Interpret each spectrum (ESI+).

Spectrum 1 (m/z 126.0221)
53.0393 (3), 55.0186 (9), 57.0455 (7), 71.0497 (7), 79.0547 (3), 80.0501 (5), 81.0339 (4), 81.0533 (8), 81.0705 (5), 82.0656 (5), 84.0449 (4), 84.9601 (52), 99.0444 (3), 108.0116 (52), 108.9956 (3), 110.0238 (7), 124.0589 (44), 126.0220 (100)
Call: Composition C2H8NO3S+; not identified further. Possibly formed in the source. RT 53 s.

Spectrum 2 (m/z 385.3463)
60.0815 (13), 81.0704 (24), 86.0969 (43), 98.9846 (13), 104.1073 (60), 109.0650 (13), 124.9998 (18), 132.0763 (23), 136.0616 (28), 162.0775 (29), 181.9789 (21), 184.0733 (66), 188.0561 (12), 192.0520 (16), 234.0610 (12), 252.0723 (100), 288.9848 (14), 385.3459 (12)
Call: Low-mass fragments fit 104.1073 C5H14NO+, 86.0969 C5H12N+, 81.0704 C6H9+, 60.0815 C3H10N+. Formula: undetermined. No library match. RT 52 s.

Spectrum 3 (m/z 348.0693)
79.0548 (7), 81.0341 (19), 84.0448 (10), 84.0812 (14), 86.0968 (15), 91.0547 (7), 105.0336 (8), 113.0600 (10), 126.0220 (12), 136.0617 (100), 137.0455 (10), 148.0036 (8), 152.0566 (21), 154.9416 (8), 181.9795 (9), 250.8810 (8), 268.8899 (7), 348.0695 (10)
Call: Tentatively adenosine 5'-monophosphate, Nc1ncnc2c1ncn2C1OC(COP(=O)(O)O)C(O)C1O (C10H14N5O7P, [M+H]+). Class: Purine nucleotides. RT 52 s.
Possible structures for C10H14N5O7P [M+H]+ (probability): adenosine 5'-monophosphate, Nc1ncnc2c1ncn2C1OC(COP(=O)(O)O)C(O)C1O 0.61; 2'-Adenylic acid, Nc1ncnc2c1ncn2C1OC(CO)C(O)C1OP(=O)(O)O 0.06; 3'-AMP, Nc1ncnc2c1ncn2C1OC(CO)C(OP(=O)(O)O)C1O 0.05; other 0.28
Annotated peaks: 79.0548 = C6H7+; 81.0341 = C5H5O+; 84.0448 = C4H6NO+; 84.0812 = C5H10N+; 86.0968 = C5H12N+; 91.0547 = C7H7+; 113.0600 = C6H9O2+; 348.0695 = precursor

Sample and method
Organism or sample type: Mus musculus
Instrument: Q Exactive
Study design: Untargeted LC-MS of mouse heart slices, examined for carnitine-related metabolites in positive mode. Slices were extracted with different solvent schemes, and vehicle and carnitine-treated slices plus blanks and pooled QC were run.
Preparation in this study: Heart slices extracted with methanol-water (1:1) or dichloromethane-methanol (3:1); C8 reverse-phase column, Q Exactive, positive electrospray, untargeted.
Sample: material: heart slices; latitude and longitude as deposited: 35.19 N, 97.44 W; treatment: carnitine; extract: methanol-water (1:1); method: C8 column, positive mode, Q Exactive
Data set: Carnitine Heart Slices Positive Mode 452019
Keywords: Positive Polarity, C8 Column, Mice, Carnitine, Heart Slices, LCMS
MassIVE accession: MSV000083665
